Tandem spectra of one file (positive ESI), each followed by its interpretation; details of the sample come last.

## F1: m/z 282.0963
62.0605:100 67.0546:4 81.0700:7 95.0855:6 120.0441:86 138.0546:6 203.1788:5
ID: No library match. No formula scored well. Losses from the precursor: C6H10O5 to 120.0441. Low-mass fragments fit 138.0546 C7H8NO2+, 95.0855 C7H11+, 81.0700 C6H9+. tR 11.2 min.

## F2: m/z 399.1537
118.0648:13[C8H8N+] 120.0441:100[C7H6NO+] 138.0547:13[C7H8NO2+] 160.0754:8[C10H10NO+] 198.0909:4[C13H12NO+] 226.0857:18[C14H12NO2+] 240.0862:6[C11H14NO5+] 282.0966:5[C13H16NO6+] 381.1432:4[C21H21N2O5+]
ID: Tentatively Nc1ccccc1C(=O)OCC1OC(n2ccc3ccccc32)C(O)C(O)C1O (C21H22N2O6, [M+H]+). Confidence 0.65. tR 11.2 min.
Chance of each structure for C21H22N2O6 [M+H]+: Nc1ccccc1C(=O)OCC1OC(n2ccc3ccccc32)C(O)C(O)C1O: 0.65; none of these: 0.35

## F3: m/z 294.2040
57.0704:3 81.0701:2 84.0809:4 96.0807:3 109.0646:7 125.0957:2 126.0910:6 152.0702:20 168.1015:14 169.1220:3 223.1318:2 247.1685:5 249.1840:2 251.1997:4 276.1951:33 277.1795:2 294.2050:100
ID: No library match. No formula scored well. Low-mass fragments fit 169.1220 C10H17O2+, 126.0910 C7H12NO+, 96.0807 C6H10N+, 84.0809 C5H10N+, 81.0701 C6H9+. tR 11.2 min.

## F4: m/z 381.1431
120.0441:100[C7H6NO+] 130.0650:8[C9H8N+] 156.0804:4[C11H10N+] 158.0597:7[C10H8NO+] 184.0749:6[C12H10NO+] 198.0908:15[C13H12NO+] 208.0751:4[C14H10NO+] 226.0857:38[C14H12NO2+] 244.0967:9[C14H14NO3+] 363.1328:6[C21H19N2O4+] 381.1432:17[C21H21N2O5+ (precursor)]
ID: Ion formula probably C21H21N2O5+. Another ion of the same compound would help confirm this. Confidence 0.81. tR 11.2 min.

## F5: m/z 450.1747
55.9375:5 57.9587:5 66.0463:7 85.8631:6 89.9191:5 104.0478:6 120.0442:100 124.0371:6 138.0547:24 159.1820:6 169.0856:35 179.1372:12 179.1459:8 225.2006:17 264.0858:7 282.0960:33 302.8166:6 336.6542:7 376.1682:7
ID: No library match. Ranked ion formulas (unconfirmed): C22H28NO9+ 0.69. Under C22H28NO9+: assigned ions: 282.0960 C13H16NO6+, 264.0858 C13H14NO5+, 169.0856 C9H13O3+. tR 11.0 min.

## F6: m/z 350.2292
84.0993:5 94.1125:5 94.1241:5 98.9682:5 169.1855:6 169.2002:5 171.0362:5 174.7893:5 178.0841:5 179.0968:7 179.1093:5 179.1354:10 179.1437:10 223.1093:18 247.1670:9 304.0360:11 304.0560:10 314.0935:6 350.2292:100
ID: Ion formula C18H33NNaO4+; adduct and structure open. Another ion of the same compound would help confirm this. tR 11.2 min.

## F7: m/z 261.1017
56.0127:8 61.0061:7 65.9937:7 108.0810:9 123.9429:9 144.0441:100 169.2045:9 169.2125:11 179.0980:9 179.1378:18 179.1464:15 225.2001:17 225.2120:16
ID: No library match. Ranked ion formulas (unconfirmed): C17H13N2O+ 0.36. Low-mass fragments fit 108.0810 C7H10N+, 56.0127 C2H2NO+. tR 11.1 min.

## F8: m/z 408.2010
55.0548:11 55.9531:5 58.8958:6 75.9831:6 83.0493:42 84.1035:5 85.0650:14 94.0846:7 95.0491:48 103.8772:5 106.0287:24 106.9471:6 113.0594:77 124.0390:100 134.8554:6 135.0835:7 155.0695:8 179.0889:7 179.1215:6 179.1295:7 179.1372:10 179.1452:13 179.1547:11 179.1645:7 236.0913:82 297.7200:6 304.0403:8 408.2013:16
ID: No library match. Ranked ion formulas (unconfirmed): C21H30NO7+ 0.65. Under C21H30NO7+: main product ions: 236.0913 C12H14NO4+, 155.0695 C8H11O3+, 113.0594 C6H9O2+, 95.0491 C6H7O+, 85.0650 C5H9O+, 83.0493 C5H7O+, 55.0548 C4H7+. tR 10.9 min.

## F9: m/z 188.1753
58.0656:12[C3H8N+] 68.9235:6 72.0811:100[C4H10N+] 75.9870:5 75.9894:8 94.0756:7 94.0796:6 100.0755:68[C5H10NO+] 114.0909:22[C6H12NO+] 117.1020:9[C5H13N2O+] 124.0350:7 135.0914:8 160.0754:8 171.1487:50[C9H19N2O+] 177.0441:7 179.0994:10 179.1283:9 179.1367:10 179.1459:9 188.1754:47[C9H22N3O+ (precursor)]
ID: [M+H]+ of C9H21N3O; a weak lead is N1-Acetylspermidine, CC(=O)NCCCNCCCCN or something close to it. Likely class: Carboximidic acids and derivatives. Confidence 0.67. tR 11.0 min.
Chance of each structure for C9H21N3O [M+H]+: N1-Acetylspermidine, CC(=O)NCCCNCCCCN: 0.34; none of these: 0.66

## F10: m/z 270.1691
66.0633:4 67.0546:5[C5H7+] 69.0337:5[C4H5O+] 69.0702:15[C5H9+] 75.9791:5 81.0701:39[C6H9+] 95.0856:24[C7H11+] 97.0645:6[C6H9O+] 107.0851:6[C8H11+] 109.0646:31[C7H9O+] 120.0013:5 137.1320:12[C10H17+] 147.1164:14[C11H15+] 165.1268:29[C11H17O+] 169.2093:5 179.0779:6 179.0927:6[C10H13NO2+•] 179.1335:8 179.1421:11[C12H19O+] 224.1640:12[C13H22NO2+] 225.2022:10 225.2141:6 252.2685:6 270.1692:100[C14H24NO4+ (precursor)]
ID: Ion formula probably C14H24NO4+. Confidence 0.79. tR 11.2 min.

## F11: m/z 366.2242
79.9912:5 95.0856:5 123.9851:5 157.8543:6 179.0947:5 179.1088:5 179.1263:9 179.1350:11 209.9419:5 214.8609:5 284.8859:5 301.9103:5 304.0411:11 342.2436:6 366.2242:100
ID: Ion formula C18H33NNaO5+; adduct and structure open. Another ion of the same compound would help confirm this. tR 11.0 min.

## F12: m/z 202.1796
62.0605:100[C2H8NO+] 67.0546:9[C5H7+] 81.0701:17[C6H9+] 123.1166:12[C9H15+] 185.1532:9[C11H21O2+] 202.1796:4[C11H24NO2+ (precursor)]
ID: Tentatively N-(2-hydroxyethyl)nonanamide, CCCCCCCCC(=O)NCCO (C11H23NO2, [M+H]+). Confidence 0.68. tR 11.1 min.
Chance of each structure for C11H23NO2 [M+H]+: N-(2-hydroxyethyl)nonanamide, CCCCCCCCC(=O)NCCO: 0.68; none of these: 0.32

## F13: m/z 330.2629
62.0605:100[C2H8NO+] 81.0701:7[C6H9+] 88.0395:8[C3H6NO2+] 95.0856:8[C7H11+] 109.1010:6[C8H13+] 294.2422:23[C18H32NO2+] 312.2525:43[C18H34NO3+] 330.2632:8[C18H36NO4+ (precursor)]
ID: A weak lead: NAE 16:1;O2, C18H35NO4, [M+H]+. Confidence 0.58. tR 11.0 min.

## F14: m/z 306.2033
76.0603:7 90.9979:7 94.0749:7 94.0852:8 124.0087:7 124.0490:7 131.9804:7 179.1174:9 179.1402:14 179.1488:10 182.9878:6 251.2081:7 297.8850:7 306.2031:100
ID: Ion formula C16H29NNaO3+; adduct and structure open. Another ion of the same compound would help confirm this. tR 11.0 min.

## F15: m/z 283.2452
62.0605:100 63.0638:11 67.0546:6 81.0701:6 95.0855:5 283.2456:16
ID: Ion formula C17H32NO2+; adduct and structure open. The selected precursor is its M+1 isotope peak. Confidence 0.93. tR 11.2 min.

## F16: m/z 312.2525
62.0605:100[C2H8NO+] 67.0546:9[C5H7+] 69.0870:4 81.0701:11[C6H9+] 84.0809:5[C5H10N+] 86.0603:6[C4H8NO+] 88.0394:10[C3H6NO2+] 94.0937:4 95.0855:10[C7H11+] 124.0346:5 135.0886:5 142.0995:4 179.1187:5 179.1271:7 179.1353:9 179.1466:5 183.2029:5 253.1124:4 294.2421:15[C18H32NO2+] 312.2524:22[C18H34NO3+ (precursor)]
ID: A weak lead: NAE 16:2;O, C18H33NO3, [M+H]+. Confidence 0.57. tR 11.0 min.

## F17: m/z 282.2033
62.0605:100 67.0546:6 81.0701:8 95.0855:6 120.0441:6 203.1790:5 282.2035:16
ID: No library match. No formula scored well. Low-mass fragments fit 81.0701 C6H9+. tR 11.2 min.

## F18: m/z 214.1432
57.0704:100[C4H9+] 58.0655:17[C3H8N+] 74.0239:25[C2H4NO2+] 82.0392:7 84.0809:9[C5H10N+] 85.0649:65[C5H9O+] 85.8639:7 85.8666:9 95.0855:12[C7H11+] 99.8807:6 113.0593:13[C6H9O2+] 130.0861:76[C6H12NO2+] 141.0002:20 142.1222:10[C8H16NO+] 179.0870:9 179.1028:11 179.1284:8 179.1421:8 189.9676:8
ID: Likely formula C11H19NO3 ([M+H]+, ion C11H20NO3+). Confidence 0.85. tR 11.1 min.

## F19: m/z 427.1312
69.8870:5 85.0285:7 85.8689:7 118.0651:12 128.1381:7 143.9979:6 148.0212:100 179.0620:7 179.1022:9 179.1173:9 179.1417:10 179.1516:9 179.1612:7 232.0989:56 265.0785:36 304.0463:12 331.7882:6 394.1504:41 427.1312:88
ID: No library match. No formula scored well. Losses from the precursor: C6H10O5 to 265.0785. Low-mass fragments fit 118.0651 C8H8N+, 85.0285 C4H5O2+. tR 10.9 min.

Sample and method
Method: positive ionization, MS/MS, C18 HPLC-HRMS
Run type: pooled QC
Data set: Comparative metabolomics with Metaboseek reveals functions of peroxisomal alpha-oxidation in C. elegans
